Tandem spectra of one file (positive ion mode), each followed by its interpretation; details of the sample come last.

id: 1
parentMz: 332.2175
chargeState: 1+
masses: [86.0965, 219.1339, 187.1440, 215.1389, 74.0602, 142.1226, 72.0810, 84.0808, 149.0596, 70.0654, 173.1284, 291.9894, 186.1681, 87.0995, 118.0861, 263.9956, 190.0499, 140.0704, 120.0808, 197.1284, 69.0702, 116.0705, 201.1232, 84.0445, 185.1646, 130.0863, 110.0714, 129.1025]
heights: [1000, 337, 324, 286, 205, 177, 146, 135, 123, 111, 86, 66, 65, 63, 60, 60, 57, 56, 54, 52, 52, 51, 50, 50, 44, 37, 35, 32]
annotation: ["C5H12N+", "C9H19N2O4+", "C9H19N2O2+", "C10H19N2O3+", "C3H8NO+", "C8H16NO+", "C4H10N+", "C5H10N+", "C9H9O2+", "C4H8N+", "C8H17N2O2+", null, null, null, "C5H12NO2+", null, null, "C7H10NO2+", "C8H10N+", "C10H17N2O2+", "C5H9+", "C5H10NO2+", "C9H17N2O3+", "C4H6NO+", "C10H21N2O+", null, null, null]
Interpretation: Tentatively Ile-Thr-Val, CCC(C)C(N)C(=O)NC(C(=O)NC(C(=O)O)C(C)C)C(C)O or a related isomer (C15H29N3O5, [M+H]+). Likely class: Polypeptides. It comes off at 2.3 min.
Structure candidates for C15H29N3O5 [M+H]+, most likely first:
  Ile-Thr-Val, CCC(C)C(N)C(=O)NC(C(=O)NC(C(=O)O)C(C)C)C(C)O: 41%
  Leu-Thr-Val, CC(C)CC(N)C(=O)NC(C(=O)NC(C(=O)O)C(C)C)C(C)O: 7%
  none of these: 52%

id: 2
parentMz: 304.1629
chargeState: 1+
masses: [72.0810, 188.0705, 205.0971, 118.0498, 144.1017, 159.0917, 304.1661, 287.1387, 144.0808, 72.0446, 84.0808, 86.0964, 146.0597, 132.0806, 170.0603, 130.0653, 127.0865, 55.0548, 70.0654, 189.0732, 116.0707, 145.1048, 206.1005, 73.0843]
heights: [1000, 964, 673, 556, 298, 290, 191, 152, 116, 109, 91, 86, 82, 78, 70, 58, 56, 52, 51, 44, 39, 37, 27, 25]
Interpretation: Fragments with one fitting formula: 144.1017 C7H14NO2+, 132.0806 C9H10N+, 127.0865 C6H11N2O+, 118.0498 C4H8NO3+, 86.0964 C5H12N+, 84.0808 C5H10N+, 72.0810 C4H10N+, 72.0446 C3H6NO+, 70.0654 C4H8N+, 55.0548 C4H7+. Candidate ion formulas, none certain: C14H23N3NaO3+, score 0.15. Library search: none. It comes off at 2.3 min.

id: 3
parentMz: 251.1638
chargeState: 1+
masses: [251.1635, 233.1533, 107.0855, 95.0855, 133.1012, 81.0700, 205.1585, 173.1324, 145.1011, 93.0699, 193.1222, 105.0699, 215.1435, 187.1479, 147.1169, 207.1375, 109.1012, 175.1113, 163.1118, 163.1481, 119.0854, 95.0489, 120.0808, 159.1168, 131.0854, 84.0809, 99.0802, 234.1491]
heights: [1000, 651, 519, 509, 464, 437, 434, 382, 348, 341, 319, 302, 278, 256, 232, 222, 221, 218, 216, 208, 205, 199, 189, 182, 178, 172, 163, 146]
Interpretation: Neutral losses: H2O to 233.1533, 2 H2O to 215.1435, CH2O2 to 205.1585, CH2O2 + H2O to 187.1479. Fragments with one fitting formula: 173.1324 C13H17+, 163.1481 C12H19+, 163.1118 C11H15O+, 159.1168 C12H15+, 147.1169 C11H15+, 145.1011 C11H13+, 133.1012 C10H13+, 131.0854 C10H11+, 119.0854 C9H11+, 109.1012 C8H13+, 107.0855 C8H11+, 105.0699 C8H9+, 95.0855 C7H11+, 95.0489 C6H7O+, 93.0699 C7H9+, 84.0809 C5H10N+, 81.0700 C6H9+. Commonly read as 84.0809 (lysine or pipecolate immonium), though other structures fit. Formula: undetermined. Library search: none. It comes off at 2.4 min.

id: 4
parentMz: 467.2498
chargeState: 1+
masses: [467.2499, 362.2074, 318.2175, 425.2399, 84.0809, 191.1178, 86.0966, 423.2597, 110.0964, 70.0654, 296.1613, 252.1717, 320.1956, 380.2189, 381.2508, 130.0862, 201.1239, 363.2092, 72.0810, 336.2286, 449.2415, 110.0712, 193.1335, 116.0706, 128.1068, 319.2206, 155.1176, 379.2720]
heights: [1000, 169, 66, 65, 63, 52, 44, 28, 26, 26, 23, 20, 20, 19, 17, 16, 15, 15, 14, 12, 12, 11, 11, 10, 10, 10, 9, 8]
annotation: ["C22H35N4O7+ precursor", "C19H28N3O4+", "C18H28N3O2+", "C20H33N4O6+ (loss of C2H2O)", "C5H10N+", "C11H15N2O+", "C5H12N+", "C21H35N4O5+ (loss of CO2)", "C7H12N+", "C4H8N+", "C14H22N3O4+", null, "C17H26N3O3+", "C19H30N3O5+ (loss of C3H5NO2)", null, "C6H12NO2+", "C9H17N2O3+", null, "C4H10N+", "C18H30N3O3+", "C22H33N4O6+ (loss of H2O)", "C5H8N3+", "C11H17N2O+", "C5H10NO2+", "C7H14NO+", null, "C8H15N2O+", "C20H35N4O3+ (loss of C2O4)"]
Interpretation: Likely formula C22H34N4O7 ([M+H]+, ion C22H35N4O7+). Likely class: Carboxylic acids and derivatives. A better scan would help confirm this. It comes off at 2.2 min.
Structure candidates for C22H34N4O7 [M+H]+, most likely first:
  CC(=O)NC(CCCCN=c1ccn(CCCCC(NC(C)=O)C(=O)O)c(C)c1O)C(=O)O: 24%
  none of these: 76%

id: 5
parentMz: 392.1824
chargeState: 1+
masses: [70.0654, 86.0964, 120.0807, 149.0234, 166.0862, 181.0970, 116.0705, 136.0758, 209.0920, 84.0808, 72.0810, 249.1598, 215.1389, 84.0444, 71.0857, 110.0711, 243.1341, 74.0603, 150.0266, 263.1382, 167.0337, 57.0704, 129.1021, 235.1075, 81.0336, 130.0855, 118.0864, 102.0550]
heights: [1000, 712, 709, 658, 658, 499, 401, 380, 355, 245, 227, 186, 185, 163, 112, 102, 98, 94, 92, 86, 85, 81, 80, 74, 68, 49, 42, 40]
annotation: ["C4H8N+", "C5H12N+", "C8H10N+", "C8H5O3+", "C9H12NO2+", "C9H13N2O2+", "C5H10NO2+", "C8H10NO+", "C10H13N2O3+", "C5H10N+", "C4H10N+", "C14H21N2O2+", "C10H19N2O3+", "C4H6NO+", "C5H11+", "C5H8N3+", "C11H19N2O4+", "C3H8NO+", null, "C14H19N2O3+", "C8H7O4+", "C4H9+", "C6H13N2O+", "C12H15N2O3+", "C5H5O+", "C6H12NO2+", "C5H12NO2+", "C4H8NO2+"]
Interpretation: Tentatively Glu-Phe-Pro, NC(CCC(=O)O)C(=O)NC(Cc1ccccc1)C(=O)N1CCCC1C(=O)O or a related isomer (C19H25N3O6, [M+H]+). It comes off at 2.3 min.
Structure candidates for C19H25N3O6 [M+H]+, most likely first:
  Glu-Phe-Pro, NC(CCC(=O)O)C(=O)NC(Cc1ccccc1)C(=O)N1CCCC1C(=O)O: 64%
  none of these: 36%

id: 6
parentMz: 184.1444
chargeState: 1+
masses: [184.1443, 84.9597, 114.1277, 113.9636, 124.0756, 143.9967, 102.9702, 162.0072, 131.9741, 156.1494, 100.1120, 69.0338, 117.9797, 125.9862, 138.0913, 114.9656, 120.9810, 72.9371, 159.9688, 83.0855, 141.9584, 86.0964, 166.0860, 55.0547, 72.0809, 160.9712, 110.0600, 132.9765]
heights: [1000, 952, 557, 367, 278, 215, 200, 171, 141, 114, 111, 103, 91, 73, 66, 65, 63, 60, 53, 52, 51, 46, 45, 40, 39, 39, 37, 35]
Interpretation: Tentative composition C9H18N3O+. It comes off at 2.4 min.

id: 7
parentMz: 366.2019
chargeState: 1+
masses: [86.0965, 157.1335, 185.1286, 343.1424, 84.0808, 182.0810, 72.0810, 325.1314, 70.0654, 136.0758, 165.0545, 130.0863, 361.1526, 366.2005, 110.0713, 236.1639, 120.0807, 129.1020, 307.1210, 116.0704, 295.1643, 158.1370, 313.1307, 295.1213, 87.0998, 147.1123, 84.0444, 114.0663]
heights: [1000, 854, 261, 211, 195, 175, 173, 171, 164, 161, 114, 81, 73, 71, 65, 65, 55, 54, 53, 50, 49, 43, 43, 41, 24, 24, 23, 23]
annotation: ["C5H12N+", "C8H17N2O+", "C9H17N2O2+", null, "C5H10N+", "C9H12NO3+", "C4H10N+", null, "C4H8N+", "C8H10NO+", "C9H9O3+", "C6H12NO2+", null, "C18H28N3O5+ precursor", "C5H8N3+", "C14H22NO2+", "C8H10N+", "C6H13N2O+", null, "C5H10NO2+", "C15H23N2O4+ (loss of C3H5NO)", null, null, null, null, null, null, null]
Interpretation: Tentatively Ala-Ile-Tyr, CCC(C)C(NC(=O)C(C)N)C(=O)NC(Cc1ccc(O)cc1)C(=O)O or a related isomer (C18H27N3O5, [M+H]+). Likely class: Polypeptides. It comes off at 2.3 min.
Structure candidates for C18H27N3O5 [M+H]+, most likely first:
  Ile-Ala-Tyr, CCC(C)C(N)C(=O)NC(C)C(=O)NC(Cc1ccc(O)cc1)C(=O)O: 17%
  Ala-Ile-Tyr, CCC(C)C(NC(=O)C(C)N)C(=O)NC(Cc1ccc(O)cc1)C(=O)O: 10%
  Leu-Ala-Tyr, CC(C)CC(N)C(=O)NC(C)C(=O)NC(Cc1ccc(O)cc1)C(=O)O: 6%
  none of these: 67%

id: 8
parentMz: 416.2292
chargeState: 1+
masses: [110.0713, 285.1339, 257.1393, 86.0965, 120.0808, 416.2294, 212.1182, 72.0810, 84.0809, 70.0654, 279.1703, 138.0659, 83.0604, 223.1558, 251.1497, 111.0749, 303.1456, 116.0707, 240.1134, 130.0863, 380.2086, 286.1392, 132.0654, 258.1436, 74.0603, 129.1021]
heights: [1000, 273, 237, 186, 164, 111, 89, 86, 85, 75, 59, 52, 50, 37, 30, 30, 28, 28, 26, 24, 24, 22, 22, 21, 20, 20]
annotation: ["C5H8N3+", "C15H17N4O2+", "C14H17N4O+", "C5H12N+", "C8H10N+", "C21H30N5O4+ precursor", "C13H14N3+", "C4H10N+", "C5H10N+", "C4H8N+", "C15H23N2O3+", "C6H8N3O+", "C4H7N2+", null, null, null, null, null, null, null, null, null, null, null, null, null]
Interpretation: Tentatively CC(C)CC(NC(=O)C(N)Cc1cnc[nH]1)C(=O)NC(Cc1ccccc1)C(=O)O or a related isomer (C21H29N5O4, [M+H]+). It comes off at 2.4 min.

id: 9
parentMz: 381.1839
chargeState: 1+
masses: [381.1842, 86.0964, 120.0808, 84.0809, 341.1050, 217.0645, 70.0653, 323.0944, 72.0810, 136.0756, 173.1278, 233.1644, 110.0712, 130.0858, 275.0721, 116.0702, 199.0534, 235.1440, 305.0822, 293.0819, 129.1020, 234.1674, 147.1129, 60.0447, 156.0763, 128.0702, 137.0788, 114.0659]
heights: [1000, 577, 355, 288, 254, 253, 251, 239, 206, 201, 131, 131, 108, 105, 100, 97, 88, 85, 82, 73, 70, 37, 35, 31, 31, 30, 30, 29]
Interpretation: Fragments with one fitting formula: 156.0763 C6H10N3O2+, 147.1129 C6H15N2O2+, 136.0756 C8H10NO+, 120.0808 C8H10N+, 116.0702 C5H10NO2+, 110.0712 C5H8N3+, 86.0964 C5H12N+, 84.0809 C5H10N+, 72.0810 C4H10N+, 70.0653 C4H8N+, 60.0447 C2H6NO+. Commonly read as 136.0756 (tyrosine immonium), 120.0808 (phenylalanine immonium), 110.0712 (histidine immonium), though other structures fit. Candidate ion formulas, none certain: C19H29N2O4S+, score 0.30. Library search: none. It comes off at 2.4 min.

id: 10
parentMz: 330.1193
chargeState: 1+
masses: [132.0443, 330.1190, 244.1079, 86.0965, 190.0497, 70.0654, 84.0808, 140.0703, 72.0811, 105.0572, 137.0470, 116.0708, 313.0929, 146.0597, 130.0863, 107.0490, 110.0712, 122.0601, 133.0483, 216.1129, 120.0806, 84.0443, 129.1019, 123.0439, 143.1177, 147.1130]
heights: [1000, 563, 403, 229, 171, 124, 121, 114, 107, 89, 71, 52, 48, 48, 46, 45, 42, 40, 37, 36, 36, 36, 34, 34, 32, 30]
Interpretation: Fragments with one fitting formula: 116.0708 C5H10NO2+, 86.0965 C5H12N+, 84.0808 C5H10N+, 72.0811 C4H10N+, 70.0654 C4H8N+. Commonly read as 86.0965 (leucine or isoleucine immonium), though other structures fit. Formula: undetermined. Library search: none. It comes off at 2.2 min.

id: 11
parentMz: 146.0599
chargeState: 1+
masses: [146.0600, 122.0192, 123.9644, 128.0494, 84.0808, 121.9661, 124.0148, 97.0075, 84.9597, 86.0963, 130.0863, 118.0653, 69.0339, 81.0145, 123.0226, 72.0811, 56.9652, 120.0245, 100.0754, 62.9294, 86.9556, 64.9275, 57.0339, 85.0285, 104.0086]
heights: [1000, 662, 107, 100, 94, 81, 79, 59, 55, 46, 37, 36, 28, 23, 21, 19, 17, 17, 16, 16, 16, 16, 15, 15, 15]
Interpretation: Tentative composition C9H8NO+. It comes off at 2.2 min.

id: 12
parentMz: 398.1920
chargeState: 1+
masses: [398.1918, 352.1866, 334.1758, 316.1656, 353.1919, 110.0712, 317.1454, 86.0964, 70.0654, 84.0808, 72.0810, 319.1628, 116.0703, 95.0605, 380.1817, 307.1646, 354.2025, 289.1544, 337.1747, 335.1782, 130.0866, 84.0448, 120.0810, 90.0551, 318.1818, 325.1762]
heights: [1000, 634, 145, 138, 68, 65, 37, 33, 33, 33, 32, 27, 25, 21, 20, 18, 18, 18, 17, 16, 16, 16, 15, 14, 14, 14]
annotation: ["C18H28N3O7+ precursor", "C17H26N3O5+ (loss of CH2O2)", "C17H24N3O4+ (loss of CH2O2 + H2O)", "C17H22N3O3+ (loss of CH6O4)", null, "C5H8N3+", null, "C5H12N+", "C4H8N+", "C5H10N+", "C4H10N+", null, null, null, null, null, null, null, null, null, null, null, null, null, null, null]
Interpretation: Tentative composition C18H28N3O7+. It comes off at 2.3 min.

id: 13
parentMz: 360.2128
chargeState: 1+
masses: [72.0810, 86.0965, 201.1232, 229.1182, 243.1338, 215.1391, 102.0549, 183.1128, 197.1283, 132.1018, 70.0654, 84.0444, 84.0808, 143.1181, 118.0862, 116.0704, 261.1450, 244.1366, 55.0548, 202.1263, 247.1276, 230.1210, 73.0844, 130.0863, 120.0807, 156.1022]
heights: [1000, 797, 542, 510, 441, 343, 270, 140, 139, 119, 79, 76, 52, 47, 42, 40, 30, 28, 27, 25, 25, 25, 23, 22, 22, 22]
annotation: ["C4H10N+", "C5H12N+", "C9H17N2O3+", "C10H17N2O4+", "C11H19N2O4+", "C10H19N2O3+", "C4H8NO2+", "C9H15N2O2+", "C10H17N2O2+", "C6H14NO2+", "C4H8N+", "C4H6NO+", "C5H10N+", "C7H15N2O+", "C5H12NO2+", "C5H10NO2+", null, null, null, null, null, null, null, null, null, null]
Interpretation: Likely formula C16H29N3O6 ([M+H]+, ion C16H30N3O6+). It comes off at 2.4 min.
Structure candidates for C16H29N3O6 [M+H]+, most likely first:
  Val-Glu-Ile, CCC(C)C(NC(=O)C(CCC(=O)O)NC(=O)C(N)C(C)C)C(=O)O: 7%
  Glu-Val-Ile, CCC(C)C(NC(=O)C(NC(=O)C(N)CCC(=O)O)C(C)C)C(=O)O: 3%
  none of these: 90%

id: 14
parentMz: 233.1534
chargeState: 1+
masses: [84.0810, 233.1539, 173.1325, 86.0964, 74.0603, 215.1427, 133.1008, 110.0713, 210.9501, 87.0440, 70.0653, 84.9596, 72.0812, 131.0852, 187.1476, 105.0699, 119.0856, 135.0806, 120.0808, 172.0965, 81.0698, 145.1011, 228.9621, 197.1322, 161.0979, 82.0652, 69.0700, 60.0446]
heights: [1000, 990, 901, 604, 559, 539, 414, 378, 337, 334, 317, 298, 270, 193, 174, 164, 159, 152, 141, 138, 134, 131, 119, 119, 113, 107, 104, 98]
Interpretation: Neutral losses: H2O to 215.1427, 2 H2O to 197.1322, CH2O2 to 187.1476, C2H4O2 to 173.1325. Fragments with one fitting formula: 173.1325 C13H17+, 145.1011 C11H13+, 135.0806 C9H11O+, 133.1008 C10H13+, 131.0852 C10H11+, 119.0856 C9H11+, 105.0699 C8H9+, 87.0440 C4H7O2+, 86.0964 C5H12N+, 84.0810 C5H10N+, 82.0652 C5H8N+, 81.0698 C6H9+, 72.0812 C4H10N+, 70.0653 C4H8N+, 69.0700 C5H9+. Commonly read as 86.0964 (leucine or isoleucine immonium), 84.0810 (lysine or pipecolate immonium), 70.0653 (proline immonium), though other structures fit. Formula: undetermined. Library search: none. It comes off at 2.4 min.

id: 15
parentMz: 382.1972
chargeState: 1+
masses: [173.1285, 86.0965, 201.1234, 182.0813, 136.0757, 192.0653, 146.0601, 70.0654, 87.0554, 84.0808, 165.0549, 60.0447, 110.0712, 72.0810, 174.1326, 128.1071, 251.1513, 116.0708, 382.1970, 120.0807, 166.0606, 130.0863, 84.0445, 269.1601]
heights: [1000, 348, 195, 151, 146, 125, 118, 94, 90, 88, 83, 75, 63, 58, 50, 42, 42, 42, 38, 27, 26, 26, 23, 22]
annotation: ["C8H17N2O2+", "C5H12N+", "C9H17N2O3+", "C9H12NO3+", "C8H10NO+", "C10H10NO3+", "C9H8NO+", "C4H8N+", "C3H7N2O+", "C5H10N+", "C9H9O3+", "C2H6NO+", "C5H8N3+", "C4H10N+", null, "C7H14NO+", null, "C5H10NO2+", "C18H28N3O6+ precursor", null, null, null, null, null]
Interpretation: Likely formula C18H27N3O6 ([M+H]+, ion C18H28N3O6+). Likely class: Polypeptides. It comes off at 2.2 min.
Structure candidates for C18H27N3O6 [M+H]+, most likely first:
  Ser-Leu-Tyr, CC(C)CC(NC(=O)C(N)CO)C(=O)NC(Cc1ccc(O)cc1)C(=O)O: 30%
  Ser-Ile-Tyr, CCC(C)C(NC(=O)C(N)CO)C(=O)NC(Cc1ccc(O)cc1)C(=O)O: 12%
  none of these: 58%

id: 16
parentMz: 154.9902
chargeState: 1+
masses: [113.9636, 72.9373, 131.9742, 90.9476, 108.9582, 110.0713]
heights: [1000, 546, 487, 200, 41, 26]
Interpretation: Likely inorganic or metal-containing ion. It comes off at 2.4 min.

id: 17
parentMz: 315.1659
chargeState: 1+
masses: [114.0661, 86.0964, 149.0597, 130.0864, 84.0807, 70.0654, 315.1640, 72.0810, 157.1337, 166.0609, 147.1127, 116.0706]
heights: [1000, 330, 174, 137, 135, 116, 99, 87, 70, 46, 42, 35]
annotation: ["C4H8N3O+", "C5H12N+", "C9H9O2+", "C6H12NO2+", "C5H10N+", "C4H8N+", "C13H23N4O5+ precursor", "C4H10N+", "C8H17N2O+", "C7H8N3O2+", "C6H15N2O2+", null]
Interpretation: Likely formula C13H22N4O5 ([M+H]+, ion C13H23N4O5+). It comes off at 2.2 min.

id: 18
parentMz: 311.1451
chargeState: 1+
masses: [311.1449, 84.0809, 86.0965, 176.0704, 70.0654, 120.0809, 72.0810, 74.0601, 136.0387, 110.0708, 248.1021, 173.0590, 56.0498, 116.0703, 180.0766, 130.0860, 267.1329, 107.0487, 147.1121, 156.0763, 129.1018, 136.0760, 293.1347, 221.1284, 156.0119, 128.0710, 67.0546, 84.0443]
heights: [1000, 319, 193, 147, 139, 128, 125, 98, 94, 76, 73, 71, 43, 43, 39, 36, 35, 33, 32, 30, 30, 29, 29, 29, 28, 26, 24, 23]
annotation: ["C12H19N6O4+ precursor", "C5H10N+", "C5H12N+", null, "C4H8N+", "C8H10N+", "C4H10N+", "C3H8NO+", "C7H6NO2+", "C5H8N3+", null, null, "C3H6N+", "C5H10NO2+", "C8H10N3O2+", "C6H12NO2+", "C11H17N5O3+•", "C7H7O+", "C6H15N2O2+", "C6H10N3O2+", "C6H13N2O+", "C8H10NO+", "C12H17N6O3+ (loss of H2O)", null, null, "C6H10NO2+", "C5H7+", "C4H6NO+"]
Interpretation: Tentative composition C12H19N6O4+. This spectrum alone may not be enough to confirm it. It comes off at 2.4 min.
Structure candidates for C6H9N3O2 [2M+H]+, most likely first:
  histidine, NC(Cc1c[nH]cn1)C(=O)O: 30%
  none of these: 70%

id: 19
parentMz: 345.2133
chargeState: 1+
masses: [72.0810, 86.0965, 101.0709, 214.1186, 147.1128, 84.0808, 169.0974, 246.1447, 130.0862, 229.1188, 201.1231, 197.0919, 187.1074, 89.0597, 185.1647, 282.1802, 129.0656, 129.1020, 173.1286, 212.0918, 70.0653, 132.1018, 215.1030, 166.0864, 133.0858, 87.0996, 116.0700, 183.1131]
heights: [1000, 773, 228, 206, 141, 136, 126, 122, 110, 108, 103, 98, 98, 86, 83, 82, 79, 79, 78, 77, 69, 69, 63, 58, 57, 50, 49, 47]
annotation: ["C4H10N+", "C5H12N+", "C4H9N2O+", "C9H16N3O3+", "C6H15N2O2+", "C5H10N+", "C8H13N2O2+", "C10H20N3O4+ (loss of C5H9NO)", "C6H12NO2+", "C10H17N2O4+", "C9H17N2O3+", "C9H13N2O3+", "C8H15N2O3+", "C4H9O2+", "C10H21N2O+", "C14H24N3O3+ (loss of CH5NO2)", "C5H9N2O2+", "C6H13N2O+", "C8H17N2O2+", "C10H14NO4+", "C4H8N+", "C6H14NO2+", "C9H15N2O4+", "C9H12NO2+", "C6H13O3+", null, "C5H10NO2+", "C9H15N2O2+"]
Interpretation: Likely formula C15H28N4O5 ([M+H]+, ion C15H29N4O5+). It comes off at 2.2 min.
Structure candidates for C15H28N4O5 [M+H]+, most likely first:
  Val-Asn-Ile, CCC(C)C(NC(=O)C(CC(N)=O)NC(=O)C(N)C(C)C)C(=O)O: 19%
  Val-Asn-Leu, CC(C)CC(NC(=O)C(CC(N)=O)NC(=O)C(N)C(C)C)C(=O)O: 5%
  none of these: 76%

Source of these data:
Organism or sample type: Mus musculus
Acquired on: Q Exactive
Preparation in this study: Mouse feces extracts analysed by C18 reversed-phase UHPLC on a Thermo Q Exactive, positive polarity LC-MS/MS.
Sample metadata: material: feces; medium: normal chow diet; genotype: wild type
Project: SEED - Fpr1
